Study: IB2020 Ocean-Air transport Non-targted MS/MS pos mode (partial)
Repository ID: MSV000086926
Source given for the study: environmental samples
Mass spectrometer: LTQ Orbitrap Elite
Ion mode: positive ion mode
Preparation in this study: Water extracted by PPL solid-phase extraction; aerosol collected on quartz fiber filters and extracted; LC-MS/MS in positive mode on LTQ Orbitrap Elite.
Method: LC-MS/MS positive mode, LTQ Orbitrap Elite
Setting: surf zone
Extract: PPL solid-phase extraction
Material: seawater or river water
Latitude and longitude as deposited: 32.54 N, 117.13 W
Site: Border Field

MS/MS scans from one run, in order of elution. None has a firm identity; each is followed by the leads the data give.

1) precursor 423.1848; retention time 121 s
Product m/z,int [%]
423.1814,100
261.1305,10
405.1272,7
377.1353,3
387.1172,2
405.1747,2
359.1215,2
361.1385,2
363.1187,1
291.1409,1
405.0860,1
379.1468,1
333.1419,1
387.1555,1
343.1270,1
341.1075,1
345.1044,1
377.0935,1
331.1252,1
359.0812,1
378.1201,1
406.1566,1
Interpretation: Mass differences fit C5H8O4 to 291.1409, C6H10O5 to 261.1305. Formula: undetermined. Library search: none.

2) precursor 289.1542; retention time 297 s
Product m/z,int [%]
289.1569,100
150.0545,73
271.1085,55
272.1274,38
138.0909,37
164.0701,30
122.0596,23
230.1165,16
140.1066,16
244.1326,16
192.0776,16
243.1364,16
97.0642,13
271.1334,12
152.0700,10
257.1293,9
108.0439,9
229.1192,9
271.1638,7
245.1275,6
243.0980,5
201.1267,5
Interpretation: Mass differences fit NH3 to 272.1274, CH3NO to 244.1326. Fragments with one fitting formula: 152.0700 C8H10NO2+, 140.1066 C8H14NO+, 138.0909 C8H12NO+, 122.0596 C7H8NO+, 108.0439 C6H6NO+, 97.0642 C6H9O+. Formula: undetermined. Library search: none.

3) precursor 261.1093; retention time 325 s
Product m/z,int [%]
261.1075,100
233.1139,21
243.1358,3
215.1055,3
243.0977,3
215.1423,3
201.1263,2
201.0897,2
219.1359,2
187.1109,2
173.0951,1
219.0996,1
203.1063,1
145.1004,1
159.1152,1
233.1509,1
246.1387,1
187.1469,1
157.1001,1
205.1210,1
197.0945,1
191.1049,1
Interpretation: Ion C13H18NaO4+, likely [M+Na]+ of C13H18O4; structure open. This ion alone may not settle the call. Confidence 0.89.
Peaks:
- m/z 145.1004 C11H13+
- m/z 159.1152 C12H15+
- m/z 173.0951 C12H13O+ (CH5NaO3 lost)
- m/z 187.1109 C13H15O+ (H3NaO3 lost)
- m/z 201.0897 C13H13O2+ (H5NaO2 lost)
- m/z 203.1063 C13H15O2+ (H3NaO2 lost)
- m/z 233.1139 C12H18NaO3+ (CO lost)
- m/z 243.0977 C13H16NaO3+ (H2O lost)
- m/z 261.1075 precursor

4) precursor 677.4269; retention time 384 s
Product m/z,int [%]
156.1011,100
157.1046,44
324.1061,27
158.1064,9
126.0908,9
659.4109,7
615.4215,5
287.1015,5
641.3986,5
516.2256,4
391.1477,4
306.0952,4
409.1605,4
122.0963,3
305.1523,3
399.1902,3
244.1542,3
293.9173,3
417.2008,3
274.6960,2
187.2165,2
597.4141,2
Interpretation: Fragments with one fitting formula: 156.1011 C8H14NO2+, 126.0908 C7H12NO+. Formula: undetermined. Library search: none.

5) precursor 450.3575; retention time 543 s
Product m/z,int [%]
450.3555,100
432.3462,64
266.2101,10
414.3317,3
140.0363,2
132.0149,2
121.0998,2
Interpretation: Mass differences fit H2O to 432.3462. Tentative formulas, best first: C27H48NO4+ 0.96. If right, neutral C27H47NO4, [M+H]+. Under C27H48NO4+: fragments: 432.3462 C27H46NO3+, 266.2101 C16H28NO2+. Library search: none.
